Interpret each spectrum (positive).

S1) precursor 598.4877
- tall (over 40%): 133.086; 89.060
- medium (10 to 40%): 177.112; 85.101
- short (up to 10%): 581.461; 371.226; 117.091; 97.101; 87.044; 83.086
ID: Peaks explained: 581.461 C31H65O9+, 117.091 C6H13O2+, 97.101 C7H13+, 87.044 C4H7O2+, 85.101 C6H13+. Tentatively CCCCCCCCCCCCCCCOCCOCCOCCOCCOCCOCCOCCOCCO or a related isomer (C31H64O9, [M+NH4]+). RT 7.6 min.
Ranked candidates for C31H64O9 [M+NH4]+: CCCCCCCCCCCCCCCOCCOCCOCCOCCOCCOCCOCCOCCO: 0.68 | none of these: 0.32

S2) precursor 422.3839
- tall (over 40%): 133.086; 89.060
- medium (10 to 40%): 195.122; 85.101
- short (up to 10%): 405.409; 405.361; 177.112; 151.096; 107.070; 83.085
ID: Fragments: 195.122 C8H19O5+, 151.096 C6H15O4+, 107.070 C4H11O3+, 85.101 C6H13+. Tentatively 2-[2-[2-(2-pentadecoxyethoxy)ethoxy]ethoxy]ethanol, CCCCCCCCCCCCCCCOCCOCCOCCOCCO or a related isomer (C23H48O5, [M+NH4]+). RT 7.6 min.
Ranked candidates for C23H48O5 [M+NH4]+: 2-[2-[2-(2-pentadecoxyethoxy)ethoxy]ethoxy]ethanol, CCCCCCCCCCCCCCCOCCOCCOCCOCCO: 0.52 | none of these: 0.48

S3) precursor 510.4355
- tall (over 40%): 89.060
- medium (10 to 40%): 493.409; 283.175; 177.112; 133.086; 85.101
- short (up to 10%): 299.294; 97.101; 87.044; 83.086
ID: Losses from the precursor: NH3 to 493.409. Main product ions: 493.409 C27H57O7+, 283.175 C12H27O7+, 97.101 C7H13+, 85.101 C6H13+. Tentatively CCCCCCCCCCCCCCCOCCOCCOCCOCCOCCOCCO or a related isomer (C27H56O7, [M+NH4]+). Class: Organooxygen compounds. RT 7.6 min.
Ranked candidates for C27H56O7 [M+NH4]+: CCCCCCCCCCCCCCCOCCOCCOCCOCCOCCOCCO: 0.51 | none of these: 0.49

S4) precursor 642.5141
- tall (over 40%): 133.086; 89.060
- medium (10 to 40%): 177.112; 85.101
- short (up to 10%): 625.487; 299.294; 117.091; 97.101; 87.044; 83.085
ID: Fragments: 133.086 C6H13O3+, 89.060 C4H9O2+, 85.101 C6H13+. Tentatively CCCCCCCCCCCCCCCOCCOCCOCCOCCOCCOCCOCCOCCOCCO or a related isomer (C33H68O10, [M+NH4]+). RT 7.5 min.
Ranked candidates for C33H68O10 [M+NH4]+: CCCCCCCCCCCCCCCOCCOCCOCCOCCOCCOCCOCCOCCOCCO: 0.52 | none of these: 0.48

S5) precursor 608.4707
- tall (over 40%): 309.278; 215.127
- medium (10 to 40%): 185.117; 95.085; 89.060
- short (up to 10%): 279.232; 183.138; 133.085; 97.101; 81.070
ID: Likely formula C32H62O9 ([M+NH4]+, ion C32H66NO9+). This scan alone may not settle the call. RT 7.6 min.
Ranked candidates for C32H62O9 [M+NH4]+: CCCCCCCCC=CCCCCCCCC(=O)OCCOCCOCCOCCOCCOCCOCCO (in silico): 0.17 | none of these: 0.83

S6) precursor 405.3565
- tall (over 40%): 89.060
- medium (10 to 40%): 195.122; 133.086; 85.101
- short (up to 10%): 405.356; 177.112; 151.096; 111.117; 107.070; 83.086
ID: Main product ions: 195.122 C8H19O5+, 107.070 C4H11O3+, 85.101 C6H13+. Tentatively 2-[2-[2-(2-pentadecoxyethoxy)ethoxy]ethoxy]ethanol, CCCCCCCCCCCCCCCOCCOCCOCCOCCO or a related isomer (C23H48O5, [M+H]+). Class: Organooxygen compounds. RT 7.6 min.
Ranked candidates for C23H48O5 [M+H]+: 2-[2-[2-(2-pentadecoxyethoxy)ethoxy]ethoxy]ethanol, CCCCCCCCCCCCCCCOCCOCCOCCOCCO: 0.70 | none of these: 0.30

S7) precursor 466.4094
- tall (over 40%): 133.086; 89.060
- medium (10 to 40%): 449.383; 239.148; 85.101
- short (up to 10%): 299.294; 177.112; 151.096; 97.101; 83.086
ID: Losses from the precursor: NH3 to 449.383. Fragments: 449.383 C25H53O6+, 239.148 C10H23O6+, 97.101 C7H13+, 85.101 C6H13+. Tentatively CCCCCCCCCCCCCCCOCCOCCOCCOCCOCCO or a related isomer (C25H52O6, [M+NH4]+). RT 7.6 min.
Ranked candidates for C25H52O6 [M+NH4]+: CCCCCCCCCCCCCCCOCCOCCOCCOCCOCCO: 0.54 | none of these: 0.46

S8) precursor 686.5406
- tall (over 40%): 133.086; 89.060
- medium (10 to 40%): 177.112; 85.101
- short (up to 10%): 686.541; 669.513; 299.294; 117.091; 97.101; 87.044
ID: Main product ions: 133.086 C6H13O3+, 89.060 C4H9O2+, 85.101 C6H13+. Tentatively CCCCCCCCCCCCCCCOCCOCCOCCOCCOCCOCCOCCOCCOCCOCCO or a related isomer (C35H72O11, [M+NH4]+). RT 7.5 min.
Ranked candidates for C35H72O11 [M+NH4]+: CCCCCCCCCCCCCCCOCCOCCOCCOCCOCCOCCOCCOCCOCCOCCO: 0.63 | none of these: 0.37

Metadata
Source given for the study: Homo sapiens
Mass spectrometer: Q Exactive
Preparation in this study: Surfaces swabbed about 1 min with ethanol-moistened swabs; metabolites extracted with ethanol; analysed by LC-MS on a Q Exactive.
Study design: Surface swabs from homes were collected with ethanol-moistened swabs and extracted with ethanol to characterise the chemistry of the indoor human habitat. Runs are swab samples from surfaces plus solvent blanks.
Material: surface swab
Extract: ethanol
Setting: house
Data set: Homechem LCMS data
Tags: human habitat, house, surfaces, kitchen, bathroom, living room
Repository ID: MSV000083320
